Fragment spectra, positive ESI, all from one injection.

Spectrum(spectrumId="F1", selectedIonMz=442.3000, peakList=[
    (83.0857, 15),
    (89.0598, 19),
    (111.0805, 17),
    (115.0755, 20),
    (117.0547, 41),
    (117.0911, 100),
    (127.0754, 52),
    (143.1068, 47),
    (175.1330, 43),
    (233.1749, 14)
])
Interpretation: C20H44NO9+; most likely C20H40O9 as [M+NH4]+. No structure assigned. tR 7.1 min.
Peak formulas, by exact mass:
  m/z 83.0857 C6H11+
  m/z 89.0598 C4H9O2+
  m/z 111.0805 C7H11O+
  m/z 115.0755 C6H11O2+
  m/z 117.0547 C5H9O3+
  m/z 117.0911 C6H13O2+
  m/z 127.0754 C7H11O2+
  m/z 143.1068 C8H15O2+
  m/z 175.1330 C9H19O3+
  m/z 233.1749 C12H25O4+

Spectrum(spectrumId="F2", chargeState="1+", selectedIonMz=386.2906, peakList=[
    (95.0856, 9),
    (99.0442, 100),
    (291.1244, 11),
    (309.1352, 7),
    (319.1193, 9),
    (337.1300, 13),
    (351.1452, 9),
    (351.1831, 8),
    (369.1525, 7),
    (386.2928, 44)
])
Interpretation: Ion formula C21H40NO5+; adduct and structure open. A better scan would help confirm this. tR 7.1 min.
Peak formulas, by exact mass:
  m/z 95.0856 C7H11+
  m/z 99.0442 C5H7O2+
  m/z 386.2928 precursor

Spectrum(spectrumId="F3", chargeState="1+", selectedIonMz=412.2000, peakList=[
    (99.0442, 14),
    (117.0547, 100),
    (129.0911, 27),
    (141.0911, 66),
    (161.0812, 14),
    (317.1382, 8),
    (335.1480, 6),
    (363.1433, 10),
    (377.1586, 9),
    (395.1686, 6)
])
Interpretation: Fragments with one fitting formula: 161.0812 C7H13O4+, 141.0911 C8H13O2+, 129.0911 C7H13O2+, 117.0547 C5H9O3+, 99.0442 C5H7O2+. tR 7.1 min.

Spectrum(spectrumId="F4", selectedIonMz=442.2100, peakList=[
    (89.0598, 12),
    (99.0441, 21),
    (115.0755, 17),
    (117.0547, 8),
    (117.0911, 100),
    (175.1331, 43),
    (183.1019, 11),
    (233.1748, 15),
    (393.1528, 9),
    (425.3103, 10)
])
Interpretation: Tentative composition C21H32NO9+. tR 7.1 min.
Peak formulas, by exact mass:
  m/z 89.0598 C4H9O2+
  m/z 99.0441 C5H7O2+
  m/z 115.0755 C6H11O2+
  m/z 117.0547 C5H9O3+
  m/z 117.0911 C6H13O2+
  m/z 175.1331 C9H19O3+
  m/z 183.1019 C10H15O3+
  m/z 233.1748 C12H25O4+

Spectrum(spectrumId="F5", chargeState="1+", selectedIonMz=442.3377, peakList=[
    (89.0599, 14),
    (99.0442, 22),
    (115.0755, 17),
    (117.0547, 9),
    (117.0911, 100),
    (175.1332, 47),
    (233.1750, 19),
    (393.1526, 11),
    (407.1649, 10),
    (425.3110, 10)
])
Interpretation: C21H48NO8+; most likely C21H44O8 as [M+NH4]+. No structure assigned. A better scan would help confirm this. tR 7.1 min.
Peak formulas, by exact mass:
  m/z 89.0599 C4H9O2+
  m/z 99.0442 C5H7O2+
  m/z 115.0755 C6H11O2+
  m/z 117.0547 C5H9O3+
  m/z 117.0911 C6H13O2+
  m/z 175.1332 C9H19O3+
  m/z 233.1750 C12H25O4+
  m/z 425.3110 C21H45O8+ (NH3 lost)

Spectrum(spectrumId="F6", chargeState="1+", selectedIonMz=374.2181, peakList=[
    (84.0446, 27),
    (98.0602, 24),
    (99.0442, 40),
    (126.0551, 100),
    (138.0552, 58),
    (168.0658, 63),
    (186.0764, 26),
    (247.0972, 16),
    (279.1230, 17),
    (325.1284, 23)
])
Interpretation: C18H32NO7+; most likely C18H31NO7 as [M+H]+. No structure assigned. tR 7.3 min.
Peak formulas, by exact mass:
  m/z 84.0446 C4H6NO+
  m/z 98.0602 C5H8NO+
  m/z 99.0442 C5H7O2+
  m/z 126.0551 C6H8NO2+
  m/z 138.0552 C7H8NO2+
  m/z 168.0658 C8H10NO3+
  m/z 186.0764 C8H12NO4+
  m/z 279.1230 C15H19O5+ (C3H13NO2 lost)

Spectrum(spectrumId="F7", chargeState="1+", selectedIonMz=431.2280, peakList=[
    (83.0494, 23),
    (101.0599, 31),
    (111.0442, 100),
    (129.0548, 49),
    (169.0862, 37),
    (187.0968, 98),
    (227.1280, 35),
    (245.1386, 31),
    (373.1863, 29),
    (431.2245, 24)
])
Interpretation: C21H35O9+; most likely C21H34O9 as [M+H]+. No structure assigned. tR 7.3 min.
Peak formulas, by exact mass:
  m/z 83.0494 C5H7O+
  m/z 101.0599 C5H9O2+
  m/z 111.0442 C6H7O2+
  m/z 129.0548 C6H9O3+
  m/z 169.0862 C9H13O3+
  m/z 187.0968 C9H15O4+
  m/z 227.1280 C12H19O4+
  m/z 245.1386 C12H21O5+
  m/z 373.1863 C18H29O8+ (C3H6O lost)
  m/z 431.2245 precursor

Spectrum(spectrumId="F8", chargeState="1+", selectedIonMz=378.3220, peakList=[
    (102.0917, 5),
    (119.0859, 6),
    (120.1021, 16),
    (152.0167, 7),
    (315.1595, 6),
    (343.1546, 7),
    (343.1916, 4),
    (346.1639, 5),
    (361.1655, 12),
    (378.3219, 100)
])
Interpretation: Fragments with one fitting formula: 120.1021 C5H14NO2+, 119.0859 C9H11+, 102.0917 C5H12NO+. tR 7.4 min.

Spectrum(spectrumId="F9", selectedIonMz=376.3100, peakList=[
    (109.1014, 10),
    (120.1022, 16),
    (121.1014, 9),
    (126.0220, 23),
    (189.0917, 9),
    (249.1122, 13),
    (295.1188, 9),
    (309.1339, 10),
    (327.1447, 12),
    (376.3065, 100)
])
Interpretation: Fragments with one fitting formula: 121.1014 C9H13+, 120.1022 C5H14NO2+, 109.1014 C8H13+. tR 7.4 min.

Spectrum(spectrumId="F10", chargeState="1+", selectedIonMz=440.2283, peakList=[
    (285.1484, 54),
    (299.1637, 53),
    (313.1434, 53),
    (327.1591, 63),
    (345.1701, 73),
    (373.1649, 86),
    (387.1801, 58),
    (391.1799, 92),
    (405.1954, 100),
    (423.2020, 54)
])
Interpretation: C22H34NO8+; most likely C22H30O8 as [M+NH4]+. No structure assigned. tR 7.6 min.
Peak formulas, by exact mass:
  m/z 299.1637 C19H23O3+
  m/z 313.1434 C19H21O4+
  m/z 327.1591 C20H23O4+
  m/z 345.1701 C20H25O5+ (C2H9NO3 lost)
  m/z 373.1649 C21H25O6+ (CH9NO2 lost)
  m/z 387.1801 C22H27O6+ (2 H2O + NH3 lost)
  m/z 423.2020 C22H31O8+ (NH3 lost)

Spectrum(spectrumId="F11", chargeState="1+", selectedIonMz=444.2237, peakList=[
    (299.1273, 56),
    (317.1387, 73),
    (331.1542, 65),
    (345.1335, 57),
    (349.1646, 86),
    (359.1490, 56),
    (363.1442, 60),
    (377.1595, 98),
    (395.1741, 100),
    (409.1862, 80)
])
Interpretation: C21H34NO9+; most likely C21H30O9 as [M+NH4]+. No structure assigned. tR 7.6 min.
Peak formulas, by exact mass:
  m/z 299.1273 C18H19O4+
  m/z 317.1387 C18H21O5+
  m/z 331.1542 C19H23O5+
  m/z 345.1335 C19H21O6+ (C2H13NO3 lost)
  m/z 349.1646 C19H25O6+ (C2H9NO3 lost)
  m/z 359.1490 C20H23O6+ (CH11NO3 lost)
  m/z 363.1442 C19H23O7+ (C2H11NO2 lost)
  m/z 377.1595 C20H25O7+ (CH9NO2 lost)
  m/z 409.1862 C21H29O8+ (H2O + NH3 lost)

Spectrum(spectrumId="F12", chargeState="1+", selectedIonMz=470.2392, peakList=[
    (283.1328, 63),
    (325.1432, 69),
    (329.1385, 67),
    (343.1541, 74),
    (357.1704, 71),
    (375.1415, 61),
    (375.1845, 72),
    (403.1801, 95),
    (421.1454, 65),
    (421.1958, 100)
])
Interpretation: C23H36NO9+; most likely C23H32O9 as [M+NH4]+. No structure assigned. tR 7.7 min.

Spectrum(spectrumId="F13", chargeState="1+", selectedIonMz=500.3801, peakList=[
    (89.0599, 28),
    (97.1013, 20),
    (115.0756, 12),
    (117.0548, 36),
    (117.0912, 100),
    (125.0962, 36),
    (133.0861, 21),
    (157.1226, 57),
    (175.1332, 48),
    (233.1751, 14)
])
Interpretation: Tentatively PPG (8), CC(O)COC(C)COC(C)COC(C)COC(C)COC(C)COC(C)COC(C)CO (C24H50O9, [M+NH4]+). tR 7.7 min.
Peak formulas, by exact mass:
  m/z 89.0599 C4H9O2+
  m/z 97.1013 C7H13+
  m/z 115.0756 C6H11O2+
  m/z 117.0548 C5H9O3+
  m/z 117.0912 C6H13O2+
  m/z 125.0962 C8H13O+
  m/z 133.0861 C6H13O3+
  m/z 157.1226 C9H17O2+
  m/z 175.1332 C9H19O3+
  m/z 233.1751 C12H25O4+
Candidates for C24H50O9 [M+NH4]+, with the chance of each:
  PPG (8), CC(O)COC(C)COC(C)COC(C)COC(C)COC(C)COC(C)COC(C)CO, p=54%
  not listed, p=46%

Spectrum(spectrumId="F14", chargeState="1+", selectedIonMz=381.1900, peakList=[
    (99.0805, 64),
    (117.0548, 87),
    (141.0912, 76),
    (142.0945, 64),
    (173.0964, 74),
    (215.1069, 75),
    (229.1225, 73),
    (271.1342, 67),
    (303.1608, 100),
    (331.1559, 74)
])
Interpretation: C20H29O7+; most likely C20H28O7 as [M+H]+. No structure assigned. A better scan would help confirm this. tR 7.7 min.
Peak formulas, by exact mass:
  m/z 99.0805 C6H11O+
  m/z 117.0548 C5H9O3+
  m/z 141.0912 C8H13O2+
  m/z 173.0964 C12H13O+
  m/z 215.1069 C14H15O2+
  m/z 229.1225 C15H17O2+
  m/z 271.1342 C17H19O3+

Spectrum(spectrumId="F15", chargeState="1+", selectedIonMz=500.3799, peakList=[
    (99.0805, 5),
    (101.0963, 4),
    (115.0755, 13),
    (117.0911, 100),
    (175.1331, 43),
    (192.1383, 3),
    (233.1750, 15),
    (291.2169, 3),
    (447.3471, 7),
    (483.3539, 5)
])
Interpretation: [M+NH4]+ of C24H50O9, probably PPG (8), CC(O)COC(C)COC(C)COC(C)COC(C)COC(C)COC(C)COC(C)CO. tR 7.8 min.
Peak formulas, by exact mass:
  m/z 99.0805 C6H11O+
  m/z 101.0963 C6H13O+
  m/z 115.0755 C6H11O2+
  m/z 117.0911 C6H13O2+
  m/z 175.1331 C9H19O3+
  m/z 233.1750 C12H25O4+
  m/z 483.3539 C24H51O9+ (NH3 lost)
Candidates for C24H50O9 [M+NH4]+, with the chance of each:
  PPG (8), CC(O)COC(C)COC(C)COC(C)COC(C)COC(C)COC(C)COC(C)CO, p=77%
  OCCCOCCCOCCCOCCCOCCCOCCCOCCCOCCCO, p=5%
  CC(O)COC(C)COC(C)COC(C)COCC(C)OCC(C)OCC(C)OCC(C)O, p=4%
  not listed, p=14%

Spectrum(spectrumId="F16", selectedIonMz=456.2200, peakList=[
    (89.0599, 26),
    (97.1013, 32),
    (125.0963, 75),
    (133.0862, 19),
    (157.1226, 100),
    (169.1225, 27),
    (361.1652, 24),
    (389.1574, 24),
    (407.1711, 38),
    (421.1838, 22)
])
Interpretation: Mass differences fit H2O + NH3 to 421.1838. Fragments with one fitting formula: 169.1225 C10H17O2+, 157.1226 C9H17O2+, 133.0862 C6H13O3+, 125.0963 C8H13O+, 97.1013 C7H13+, 89.0599 C4H9O2+. Commonly read as 133.0862 (polyethylene glycol unit), 89.0599 (polyethylene glycol unit), though other structures fit. tR 7.9 min.

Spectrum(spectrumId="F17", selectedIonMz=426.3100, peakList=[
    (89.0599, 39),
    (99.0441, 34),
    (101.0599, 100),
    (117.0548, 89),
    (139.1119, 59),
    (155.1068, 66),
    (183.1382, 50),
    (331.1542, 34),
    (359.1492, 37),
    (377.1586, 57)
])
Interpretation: Fragments with one fitting formula: 155.1068 C9H15O2+, 139.1119 C9H15O+, 117.0548 C5H9O3+, 101.0599 C5H9O2+, 99.0441 C5H7O2+, 89.0599 C4H9O2+. Commonly read as 89.0599 (polyethylene glycol unit), though other structures fit. tR 8.1 min.

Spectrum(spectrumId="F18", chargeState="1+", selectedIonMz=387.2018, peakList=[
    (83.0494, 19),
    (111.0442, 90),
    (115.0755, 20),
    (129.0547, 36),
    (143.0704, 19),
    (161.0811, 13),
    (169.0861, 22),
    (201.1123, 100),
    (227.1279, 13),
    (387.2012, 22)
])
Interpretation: Tentative composition C19H31O8+. tR 8.1 min.
Peak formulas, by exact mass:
  m/z 83.0494 C5H7O+
  m/z 111.0442 C6H7O2+
  m/z 115.0755 C6H11O2+
  m/z 129.0547 C6H9O3+
  m/z 143.0704 C7H11O3+
  m/z 161.0811 C7H13O4+
  m/z 169.0861 C9H13O3+
  m/z 201.1123 C10H17O4+
  m/z 227.1279 C12H19O4+
  m/z 387.2012 precursor

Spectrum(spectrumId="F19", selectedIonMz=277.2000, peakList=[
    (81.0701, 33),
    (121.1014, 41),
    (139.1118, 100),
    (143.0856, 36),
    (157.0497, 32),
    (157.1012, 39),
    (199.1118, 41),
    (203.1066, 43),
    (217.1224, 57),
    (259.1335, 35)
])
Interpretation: Tentative composition C14H29O5+. Another ion of the same compound would help confirm this. tR 8.4 min.
Peak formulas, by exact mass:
  m/z 81.0701 C6H9+
  m/z 121.1014 C9H13+
  m/z 139.1118 C9H15O+
  m/z 143.0856 C11H11+

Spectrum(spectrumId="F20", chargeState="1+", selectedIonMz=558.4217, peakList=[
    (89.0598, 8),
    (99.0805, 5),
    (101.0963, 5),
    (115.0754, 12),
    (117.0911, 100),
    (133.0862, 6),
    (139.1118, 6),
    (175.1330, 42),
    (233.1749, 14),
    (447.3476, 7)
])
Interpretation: Tentatively PPG (9), CC(O)COC(C)COC(C)COC(C)COC(C)COC(C)COC(C)COC(C)COC(C)CO (C27H56O10, [M+NH4]+). tR 8.4 min.
Peak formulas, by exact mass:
  m/z 89.0598 C4H9O2+
  m/z 99.0805 C6H11O+
  m/z 101.0963 C6H13O+
  m/z 115.0754 C6H11O2+
  m/z 117.0911 C6H13O2+
  m/z 133.0862 C6H13O3+
  m/z 139.1118 C9H15O+
  m/z 175.1330 C9H19O3+
  m/z 233.1749 C12H25O4+
Candidates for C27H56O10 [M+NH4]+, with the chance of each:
  PPG (9), CC(O)COC(C)COC(C)COC(C)COC(C)COC(C)COC(C)COC(C)COC(C)CO, p=65%
  not listed, p=35%

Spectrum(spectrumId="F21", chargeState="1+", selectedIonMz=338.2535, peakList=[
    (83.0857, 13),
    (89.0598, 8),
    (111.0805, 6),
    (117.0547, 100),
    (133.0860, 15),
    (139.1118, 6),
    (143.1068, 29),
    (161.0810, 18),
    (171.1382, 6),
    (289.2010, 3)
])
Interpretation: C16H36NO6+; most likely C16H32O6 as [M+NH4]+. No structure assigned. tR 8.5 min.
Peak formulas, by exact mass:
  m/z 83.0857 C6H11+
  m/z 89.0598 C4H9O2+
  m/z 111.0805 C7H11O+
  m/z 117.0547 C5H9O3+
  m/z 133.0860 C6H13O3+
  m/z 139.1118 C9H15O+
  m/z 143.1068 C8H15O2+
  m/z 161.0810 C7H13O4+
  m/z 171.1382 C10H19O2+

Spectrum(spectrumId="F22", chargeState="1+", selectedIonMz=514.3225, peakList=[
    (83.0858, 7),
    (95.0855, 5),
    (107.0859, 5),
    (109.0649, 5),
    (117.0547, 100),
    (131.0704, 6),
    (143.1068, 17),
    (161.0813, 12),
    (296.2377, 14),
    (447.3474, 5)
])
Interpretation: C23H48NO11+; most likely C23H44O11 as [M+NH4]+. No structure assigned. tR 8.6 min.
Peak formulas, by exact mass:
  m/z 83.0858 C6H11+
  m/z 95.0855 C7H11+
  m/z 107.0859 C8H11+
  m/z 109.0649 C7H9O+
  m/z 117.0547 C5H9O3+
  m/z 131.0704 C6H11O3+
  m/z 143.1068 C8H15O2+
  m/z 161.0813 C7H13O4+

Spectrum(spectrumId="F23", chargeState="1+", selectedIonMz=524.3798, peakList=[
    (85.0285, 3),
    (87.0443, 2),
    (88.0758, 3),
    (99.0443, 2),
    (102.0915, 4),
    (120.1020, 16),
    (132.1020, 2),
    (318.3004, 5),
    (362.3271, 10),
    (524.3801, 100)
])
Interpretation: Mass differences fit C6H10O5 to 362.3271. Formula candidates: C26H54NO9+ (score 0.84, explains 100%). Under C26H54NO9+: fragment formulas: 362.3271 C20H44NO4+, 318.3004 C18H40NO3+, 99.0443 C5H7O2+, 87.0443 C4H7O2+, 85.0285 C4H5O2+. tR 8.6 min.

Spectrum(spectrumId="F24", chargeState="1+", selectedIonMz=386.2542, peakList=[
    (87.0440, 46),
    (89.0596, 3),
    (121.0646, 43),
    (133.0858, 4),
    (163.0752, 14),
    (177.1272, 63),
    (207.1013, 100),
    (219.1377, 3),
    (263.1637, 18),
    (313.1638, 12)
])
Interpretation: [M+NH4]+ of C20H32O6, probably Cc1cc(CCC(=O)OCCOCCOCCO)cc(C(C)(C)C)c1O. Likely class: Benzene and substituted derivatives. tR 8.8 min.
Peak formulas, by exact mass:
  m/z 87.0440 C4H7O2+
  m/z 121.0646 C8H9O+
  m/z 133.0858 C6H13O3+ from *CCOCCOCCO
  m/z 163.0752 C10H11O2+
  m/z 177.1272 C12H17O+ from *Cc1cc(C)c(O)c(C(C)(C)C)c1
  m/z 207.1013 C12H15O3+
  m/z 313.1638 C16H25O6+ from *c1cc(CCC(=O)OCCOCCOCCO)cc(C)c1O
Candidates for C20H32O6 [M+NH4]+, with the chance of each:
  Cc1cc(CCC(=O)OCCOCCOCCO)cc(C(C)(C)C)c1O, p=80%
  not listed, p=20%

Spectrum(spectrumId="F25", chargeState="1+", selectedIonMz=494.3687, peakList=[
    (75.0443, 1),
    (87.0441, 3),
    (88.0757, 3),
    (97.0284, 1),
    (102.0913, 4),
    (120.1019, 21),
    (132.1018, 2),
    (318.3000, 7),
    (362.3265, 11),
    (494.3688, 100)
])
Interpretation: Mass differences fit C5H8O4 to 362.3265. Formula candidates: C25H52NO8+ (score 0.89, explains 100%). Under C25H52NO8+: fragment formulas: 362.3265 C20H44NO4+, 318.3000 C18H40NO3+, 97.0284 C5H5O2+, 87.0441 C4H7O2+, 75.0443 C3H7O2+. tR 8.8 min.

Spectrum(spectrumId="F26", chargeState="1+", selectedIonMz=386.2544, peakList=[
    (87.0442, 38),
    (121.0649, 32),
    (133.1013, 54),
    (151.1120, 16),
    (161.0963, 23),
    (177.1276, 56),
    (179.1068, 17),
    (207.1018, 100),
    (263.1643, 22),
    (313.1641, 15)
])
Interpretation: Tentatively Cc1cc(CCC(=O)OCCOCCOCCO)cc(C(C)(C)C)c1O or a related isomer (C20H32O6, [M+NH4]+). tR 8.9 min.
Peak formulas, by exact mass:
  m/z 87.0442 C4H7O2+
  m/z 121.0649 C8H9O+
  m/z 133.1013 C10H13+
  m/z 151.1120 C10H15O+
  m/z 161.0963 C11H13O+
  m/z 177.1276 C12H17O+
  m/z 179.1068 C11H15O2+
  m/z 207.1018 C12H15O3+
  m/z 313.1641 C16H25O6+ (C4H11N lost)
Candidates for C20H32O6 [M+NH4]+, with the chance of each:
  Cc1cc(CCC(=O)OCCOCCOCCO)cc(C(C)(C)C)c1O, p=37%
  not listed, p=63%

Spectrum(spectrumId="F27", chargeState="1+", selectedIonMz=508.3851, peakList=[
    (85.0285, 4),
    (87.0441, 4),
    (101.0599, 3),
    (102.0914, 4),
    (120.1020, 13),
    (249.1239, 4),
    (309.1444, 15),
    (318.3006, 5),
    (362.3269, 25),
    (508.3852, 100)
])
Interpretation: Mass differences fit C6H10O4 to 362.3269. Fragments with one fitting formula: 120.1020 C5H14NO2+, 102.0914 C5H12NO+, 101.0599 C5H9O2+, 87.0441 C4H7O2+, 85.0285 C4H5O2+. tR 8.9 min.

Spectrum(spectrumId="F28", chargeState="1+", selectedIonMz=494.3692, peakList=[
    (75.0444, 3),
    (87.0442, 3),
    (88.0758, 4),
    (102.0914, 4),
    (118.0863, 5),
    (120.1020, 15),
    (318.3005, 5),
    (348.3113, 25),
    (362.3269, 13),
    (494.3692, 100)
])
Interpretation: Mass differences fit C5H8O4 to 362.3269, C6H10O4 to 348.3113. Formula candidates: C25H52NO8+ (score 0.82, explains 100%). Under C25H52NO8+: assigned ions: 362.3269 C20H44NO4+, 348.3113 C19H42NO4+, 318.3005 C18H40NO3+, 87.0442 C4H7O2+, 75.0444 C3H7O2+. tR 9.0 min.

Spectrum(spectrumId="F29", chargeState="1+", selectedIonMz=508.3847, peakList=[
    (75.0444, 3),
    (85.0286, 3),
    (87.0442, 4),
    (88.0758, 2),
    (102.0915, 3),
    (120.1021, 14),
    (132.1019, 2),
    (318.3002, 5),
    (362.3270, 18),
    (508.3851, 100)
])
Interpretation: Mass differences fit C6H10O4 to 362.3270. Formula candidates: C26H54NO8+ (score 0.82, explains 97%). Under C26H54NO8+: peaks explained: 362.3270 C20H44NO4+, 318.3002 C18H40NO3+, 87.0442 C4H7O2+, 85.0286 C4H5O2+, 75.0444 C3H7O2+. tR 9.1 min.

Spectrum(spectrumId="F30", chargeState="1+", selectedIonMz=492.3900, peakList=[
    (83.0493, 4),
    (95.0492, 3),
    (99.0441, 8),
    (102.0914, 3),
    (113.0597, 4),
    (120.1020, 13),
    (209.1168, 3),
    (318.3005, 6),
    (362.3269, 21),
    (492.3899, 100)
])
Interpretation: C26H54NO7+; most likely C26H54NO7 as [M]+. No structure assigned. tR 9.4 min.
Peak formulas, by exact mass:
  m/z 83.0493 C5H7O+
  m/z 95.0492 C6H7O+
  m/z 99.0441 C5H7O2+
  m/z 102.0914 C5H12NO+
  m/z 113.0597 C6H9O2+
  m/z 120.1020 C5H14NO2+
  m/z 209.1168 C12H17O3+
  m/z 318.3005 C18H40NO3+
  m/z 362.3269 C20H44NO4+
  m/z 492.3899 precursor

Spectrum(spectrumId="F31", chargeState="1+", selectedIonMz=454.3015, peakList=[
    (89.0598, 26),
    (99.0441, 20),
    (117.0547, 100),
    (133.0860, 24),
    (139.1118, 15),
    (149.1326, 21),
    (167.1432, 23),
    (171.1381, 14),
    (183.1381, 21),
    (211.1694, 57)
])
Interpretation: C21H44NO9+; most likely C21H40O9 as [M+NH4]+. No structure assigned. tR 9.7 min.
Peak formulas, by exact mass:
  m/z 89.0598 C4H9O2+
  m/z 99.0441 C5H7O2+
  m/z 117.0547 C5H9O3+
  m/z 133.0860 C6H13O3+
  m/z 139.1118 C9H15O+
  m/z 149.1326 C11H17+
  m/z 167.1432 C11H19O+
  m/z 171.1381 C10H19O2+
  m/z 183.1381 C11H19O2+
  m/z 211.1694 C13H23O2+

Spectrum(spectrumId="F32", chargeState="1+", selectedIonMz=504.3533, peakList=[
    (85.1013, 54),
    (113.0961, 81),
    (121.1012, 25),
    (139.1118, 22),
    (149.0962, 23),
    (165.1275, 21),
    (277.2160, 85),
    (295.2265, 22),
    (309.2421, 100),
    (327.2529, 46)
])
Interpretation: C26H50NO8+; most likely C26H46O8 as [M+NH4]+. No structure assigned. tR 10.4 min.
Peak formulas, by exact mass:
  m/z 85.1013 C6H13+
  m/z 113.0961 C7H13O+
  m/z 121.1012 C9H13+
  m/z 139.1118 C9H15O+
  m/z 149.0962 C10H13O+
  m/z 165.1275 C11H17O+
  m/z 277.2160 C18H29O2+
  m/z 295.2265 C18H31O3+
  m/z 309.2421 C19H33O3+
  m/z 327.2529 C19H35O4+

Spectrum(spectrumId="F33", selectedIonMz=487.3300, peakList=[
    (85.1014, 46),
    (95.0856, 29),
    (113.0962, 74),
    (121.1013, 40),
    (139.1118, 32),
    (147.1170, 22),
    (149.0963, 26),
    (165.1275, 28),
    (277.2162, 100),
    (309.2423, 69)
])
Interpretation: Fragments with one fitting formula: 165.1275 C11H17O+, 149.0963 C10H13O+, 147.1170 C11H15+, 139.1118 C9H15O+, 121.1013 C9H13+, 113.0962 C7H13O+, 95.0856 C7H11+, 85.1014 C6H13+. tR 10.4 min.

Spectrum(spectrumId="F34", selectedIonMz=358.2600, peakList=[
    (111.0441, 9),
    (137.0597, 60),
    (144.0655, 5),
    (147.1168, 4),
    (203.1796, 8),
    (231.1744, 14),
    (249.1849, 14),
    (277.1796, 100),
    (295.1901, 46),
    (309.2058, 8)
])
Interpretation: Tentatively COC(=O)CCCCCCCCCCC1(OC)OC(=O)C(C)=C1C or a related isomer (C19H32O5, [M+NH4]+). tR 10.6 min.
Peak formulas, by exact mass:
  m/z 111.0441 C6H7O2+
  m/z 137.0597 C8H9O2+
  m/z 147.1168 C11H15+
  m/z 231.1744 C16H23O+
  m/z 249.1849 C16H25O2+
  m/z 277.1796 C17H25O3+ (C2H11NO2 lost)
  m/z 295.1901 C17H27O4+ (C2H9NO lost)
  m/z 309.2058 C18H29O4+ (CH7NO lost)
Candidates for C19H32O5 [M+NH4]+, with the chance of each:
  COC(=O)CCCCCCCCCCC1(OC)OC(=O)C(C)=C1C, p=59%
  COC1(OC)CC(=O)C(CCCCCCCCCCO)=C(C)C1=O, p=4%
  not listed, p=37%

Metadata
Source given for the study: environmental samples
Mass spectrometer: Q Exactive
This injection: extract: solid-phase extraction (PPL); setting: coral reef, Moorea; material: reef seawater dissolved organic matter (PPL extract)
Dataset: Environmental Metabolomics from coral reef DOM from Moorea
